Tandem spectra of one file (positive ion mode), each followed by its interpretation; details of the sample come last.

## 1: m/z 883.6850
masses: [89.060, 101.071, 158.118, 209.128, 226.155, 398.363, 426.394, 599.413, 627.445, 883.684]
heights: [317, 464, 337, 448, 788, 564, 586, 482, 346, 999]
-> By mass alone: 101.071 C4H9N2O+, 89.060 C4H9O2+. Possible markers: 89.060 (polyethylene glycol unit). No formula scored well. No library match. Eluted at 2927 s.

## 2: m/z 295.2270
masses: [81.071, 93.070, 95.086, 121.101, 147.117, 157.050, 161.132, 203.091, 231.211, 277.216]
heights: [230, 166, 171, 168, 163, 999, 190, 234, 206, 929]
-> Composition C18H31O3+; not identified further. Eluted at 2930 s.
Peaks:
- 277.216: C18H29O2+ (H2O lost)
- 231.211: C17H27+ (CH2O2 + H2O lost)
- 161.132: C12H17+
- 147.117: C11H15+
- 121.101: C9H13+
- 95.086: C7H11+
- 93.070: C7H9+
- 81.071: C6H9+

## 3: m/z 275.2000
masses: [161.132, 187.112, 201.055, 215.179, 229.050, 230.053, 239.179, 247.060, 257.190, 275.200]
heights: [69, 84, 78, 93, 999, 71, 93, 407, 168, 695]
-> Mass differences fit H2O to 257.190. By mass alone: 161.132 C12H17+. No formula scored well. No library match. Eluted at 2930 s.

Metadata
Organism or sample type: Aspergillus nidulans
Mass spectrometer: Q Exactive
Preparation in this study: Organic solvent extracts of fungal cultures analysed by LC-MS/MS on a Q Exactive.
Sample: strain: FGSC A4; extract: organic solvent extract; genotype: rpdA knockdown
Dataset: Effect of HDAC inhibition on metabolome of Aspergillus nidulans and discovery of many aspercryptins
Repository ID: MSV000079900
